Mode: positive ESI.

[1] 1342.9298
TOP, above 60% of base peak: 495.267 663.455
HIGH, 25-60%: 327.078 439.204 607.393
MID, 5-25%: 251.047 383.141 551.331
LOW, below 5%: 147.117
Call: Ion formula probably C84H130NO8P2+. Likely class: Organic phosphoric acids and derivatives. This ion alone may not settle the call. Estimated probability 0.83. Elutes at 5.0 min.

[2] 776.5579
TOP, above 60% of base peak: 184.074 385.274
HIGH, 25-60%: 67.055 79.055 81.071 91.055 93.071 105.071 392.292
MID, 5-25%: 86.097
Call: Ion formula probably C45H79NO7P+. Estimated probability 0.85. Elutes at 5.1 min.

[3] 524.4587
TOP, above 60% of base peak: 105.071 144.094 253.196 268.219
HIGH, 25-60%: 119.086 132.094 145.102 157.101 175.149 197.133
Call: By mass alone: 157.101 C12H13+, 145.102 C11H13+, 105.071 C8H9+. Ranked ion formulas (unconfirmed): C32H63NO2P+, score 0.10. Elutes at 5.1 min.

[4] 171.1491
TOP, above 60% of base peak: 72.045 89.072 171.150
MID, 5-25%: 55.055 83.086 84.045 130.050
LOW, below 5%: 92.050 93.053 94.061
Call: [M+H]+ of C9H18N2O; best candidate, uncertain: 3-Cyclohexyl-1,1-dimethylurea, CN(C)C(=O)NC1CCCCC1. Estimated probability 0.54. Elutes at 5.3 min.
Candidates for C9H18N2O [M+H]+, with the chance of each: 3-Cyclohexyl-1,1-dimethylurea, CN(C)C(=O)NC1CCCCC1 (54%) | something else (46%)

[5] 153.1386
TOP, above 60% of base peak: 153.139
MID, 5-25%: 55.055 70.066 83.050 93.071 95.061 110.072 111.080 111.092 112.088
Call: Losses from the precursor: C3H6 to 111.092. Ion formula probably C9H17N2+. This scan alone may not settle the call. Elutes at 5.4 min.

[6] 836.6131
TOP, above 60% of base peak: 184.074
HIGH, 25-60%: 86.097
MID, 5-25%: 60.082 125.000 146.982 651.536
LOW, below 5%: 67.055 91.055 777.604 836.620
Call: Ion formula probably C46H88NNaO8P+. This ion alone may not settle the call. Estimated probability 0.89. Elutes at 5.4 min.

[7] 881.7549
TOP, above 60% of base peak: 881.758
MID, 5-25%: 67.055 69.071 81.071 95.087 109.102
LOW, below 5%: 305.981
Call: Peaks explained: 109.102 C8H13+, 81.071 C6H9+, 67.055 C5H7+. A weak lead: HexCer 46:3;O2, C52H97NO8, [M+NH4]+. Estimated probability 0.59. Elutes at 5.4 min.

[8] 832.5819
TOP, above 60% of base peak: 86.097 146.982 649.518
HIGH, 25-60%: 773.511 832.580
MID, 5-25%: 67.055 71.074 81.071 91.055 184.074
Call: Losses from the precursor: C3H9N to 773.511. Likely formula C46H84NO8P ([M+Na]+, ion C46H84NNaO8P+). Estimated probability 0.83. Elutes at 5.4 min.

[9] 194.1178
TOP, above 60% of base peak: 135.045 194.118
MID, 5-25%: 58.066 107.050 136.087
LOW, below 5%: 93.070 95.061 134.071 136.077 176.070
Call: Losses from the precursor: C3H9N to 135.045. Likely formula C11H16NO2 ([M]+, ion C11H16NO2+). Estimated probability 0.86. Elutes at 5.4 min.
Candidates for C11H16NO2 [M]+, with the chance of each: (4-carboxyphenyl)methyl-trimethylazanium, C[N+](C)(C)Cc1ccc(C(=O)O)cc1 (57%) | (3-carboxyphenyl)methyl-trimethylazanium, C[N+](C)(C)Cc1cccc(C(=O)O)c1 (6%) | something else (37%)

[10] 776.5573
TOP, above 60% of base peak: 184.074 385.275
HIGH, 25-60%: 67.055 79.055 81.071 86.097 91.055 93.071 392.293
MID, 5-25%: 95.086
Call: Ion formula probably C45H79NO7P+. Estimated probability 0.85. Elutes at 5.5 min.

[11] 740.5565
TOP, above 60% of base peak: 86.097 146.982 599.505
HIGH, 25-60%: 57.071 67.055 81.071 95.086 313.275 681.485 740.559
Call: Fragments: 146.982 C2H5NaO4P+, 86.097 C5H12N+. Likely formula C40H80NO7P ([M+Na]+, ion C40H80NNaO7P+). Likely class: Glycerophospholipids. Estimated probability 0.86. Elutes at 5.5 min.

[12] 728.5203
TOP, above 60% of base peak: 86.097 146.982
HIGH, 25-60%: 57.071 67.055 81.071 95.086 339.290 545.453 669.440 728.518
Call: Main product ions: 339.290 C19H40NaO3+, 146.982 C2H5NaO4P+, 95.086 C7H11+, 86.097 C5H12N+, 67.055 C5H7+, 57.071 C4H9+. Likely formula C38H76NO8P ([M+Na]+, ion C38H76NNaO8P+). Likely class: Glycerophospholipids. Estimated probability 0.78. Elutes at 5.5 min.

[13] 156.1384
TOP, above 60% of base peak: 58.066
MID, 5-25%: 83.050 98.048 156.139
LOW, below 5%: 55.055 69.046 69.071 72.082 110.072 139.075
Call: Peaks explained: 83.050 C5H7O+, 72.082 C4H10N+, 58.066 C3H8N+. Likely Triacetonamine, CC1(C)CC(=O)CC(C)(C)N1 (C9H17NO, [M+H]+). Estimated probability 0.86. Elutes at 5.5 min.
Candidates for C9H17NO [M+H]+, with the chance of each: Triacetonamine, CC1(C)CC(=O)CC(C)(C)N1 (86%) | something else (14%)

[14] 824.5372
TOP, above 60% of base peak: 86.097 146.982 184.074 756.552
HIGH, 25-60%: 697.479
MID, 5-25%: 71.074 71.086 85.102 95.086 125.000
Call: By mass alone: 95.086 C7H11+, 86.097 C5H12N+, 71.086 C5H11+. Elutes at 5.5 min.

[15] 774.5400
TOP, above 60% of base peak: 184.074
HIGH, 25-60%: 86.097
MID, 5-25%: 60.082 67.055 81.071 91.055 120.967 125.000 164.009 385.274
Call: Likely formula C45H76NO7P ([M+H]+, ion C45H77NO7P+). Likely class: Glycerophospholipids. This scan alone may not settle the call. Estimated probability 0.76. Elutes at 5.5 min.

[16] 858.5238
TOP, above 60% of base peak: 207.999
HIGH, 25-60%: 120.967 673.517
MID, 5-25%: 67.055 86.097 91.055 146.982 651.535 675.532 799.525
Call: Likely the lipid PS 40:6 (C46H78NO10P, [M+Na]+). This ion alone may not settle the call. Estimated probability 0.84. Elutes at 5.5 min.

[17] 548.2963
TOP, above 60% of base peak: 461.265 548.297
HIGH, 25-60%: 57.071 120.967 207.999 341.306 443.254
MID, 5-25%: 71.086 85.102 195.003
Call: Main product ions: 341.306 C21H41O3+, 207.999 C3H8NNaO6P+, 85.102 C6H13+, 71.086 C5H11+, 57.071 C4H9+. Ion formula C24H48NNaO9P+; adduct and structure open. Elutes at 5.6 min.

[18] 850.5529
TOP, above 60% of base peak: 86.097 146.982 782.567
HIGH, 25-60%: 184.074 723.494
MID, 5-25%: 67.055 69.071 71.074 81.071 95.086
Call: By mass alone: 95.086 C7H11+, 86.097 C5H12N+, 81.071 C6H9+. Elutes at 5.6 min.

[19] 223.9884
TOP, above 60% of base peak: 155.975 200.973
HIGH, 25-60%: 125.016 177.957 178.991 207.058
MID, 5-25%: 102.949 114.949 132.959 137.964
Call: Likely inorganic or metal-containing ion. Estimated probability 0.80. Elutes at 5.6 min.

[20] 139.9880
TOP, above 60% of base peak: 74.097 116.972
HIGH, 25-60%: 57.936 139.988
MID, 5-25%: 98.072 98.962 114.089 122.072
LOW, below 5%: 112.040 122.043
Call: Likely inorganic or metal-containing ion. This scan alone may not settle the call. Estimated probability 0.78. Elutes at 5.6 min.

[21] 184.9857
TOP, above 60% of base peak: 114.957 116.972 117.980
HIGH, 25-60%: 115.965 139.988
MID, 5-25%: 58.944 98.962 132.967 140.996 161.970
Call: Likely inorganic or metal-containing ion. Estimated probability 0.80. Elutes at 5.6 min.

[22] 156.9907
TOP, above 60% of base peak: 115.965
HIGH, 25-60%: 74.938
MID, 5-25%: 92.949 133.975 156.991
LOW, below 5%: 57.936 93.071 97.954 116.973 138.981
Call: Likely inorganic or metal-containing ion. Estimated probability 0.80. Elutes at 5.6 min.

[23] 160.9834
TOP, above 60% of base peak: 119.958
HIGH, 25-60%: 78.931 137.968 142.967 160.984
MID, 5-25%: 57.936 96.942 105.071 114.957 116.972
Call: Likely inorganic or metal-containing ion. Estimated probability 0.80. Elutes at 5.6 min.

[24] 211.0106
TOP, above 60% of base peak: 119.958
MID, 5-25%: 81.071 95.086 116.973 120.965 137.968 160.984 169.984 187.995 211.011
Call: Likely inorganic or metal-containing ion. Estimated probability 0.80. Elutes at 5.6 min.

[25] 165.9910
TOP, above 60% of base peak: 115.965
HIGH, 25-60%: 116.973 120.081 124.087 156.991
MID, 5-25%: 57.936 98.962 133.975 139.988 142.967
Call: Likely inorganic or metal-containing ion. Estimated probability 0.80. Elutes at 5.7 min.

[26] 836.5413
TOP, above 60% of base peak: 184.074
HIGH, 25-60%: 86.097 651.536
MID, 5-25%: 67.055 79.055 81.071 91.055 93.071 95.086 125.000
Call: Likely formula C46H78NO10P ([M+H]+, ion C46H79NO10P+). Likely class: Glycerophospholipids. This scan alone may not settle the call. Estimated probability 0.90. Elutes at 5.7 min.

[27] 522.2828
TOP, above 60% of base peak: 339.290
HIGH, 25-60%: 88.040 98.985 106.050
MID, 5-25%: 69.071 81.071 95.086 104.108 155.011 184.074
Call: Main product ions: 339.290 C21H39O3+, 88.040 C3H6NO2+. Likely the lipid LPS 18:2 (C24H44NO9P, [M+H]+). Estimated probability 0.75. Elutes at 5.7 min.

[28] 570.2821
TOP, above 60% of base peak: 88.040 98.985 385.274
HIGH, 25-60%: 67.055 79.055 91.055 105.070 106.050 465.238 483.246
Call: Assigned ions: 106.050 C3H8NO3+, 98.985 H4O4P+, 91.055 C7H7+, 88.040 C3H6NO2+. Likely the lipid LPS 22:6 (C28H44NO9P, [M+H]+). Estimated probability 0.82. Elutes at 5.7 min.

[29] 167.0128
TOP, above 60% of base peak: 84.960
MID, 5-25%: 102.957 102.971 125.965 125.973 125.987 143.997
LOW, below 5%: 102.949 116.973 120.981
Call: Likely inorganic or metal-containing ion. Estimated probability 0.80. Elutes at 5.7 min.

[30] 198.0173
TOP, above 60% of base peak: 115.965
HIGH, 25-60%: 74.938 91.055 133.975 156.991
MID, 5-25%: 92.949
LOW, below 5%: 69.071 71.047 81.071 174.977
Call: Likely inorganic or metal-containing ion. This scan alone may not settle the call. Estimated probability 0.78. Elutes at 5.7 min.

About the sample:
Organism: Mus musculus
Instrument: Q Exactive Plus
Run details: extract: methanol-water then dichloromethane-methanol; material: lung tissue; method: C8 reverse phase, positive polarity, ddMS2, Q Exactive Plus; treatment: influenza A virus infection; health: influenza
Dataset: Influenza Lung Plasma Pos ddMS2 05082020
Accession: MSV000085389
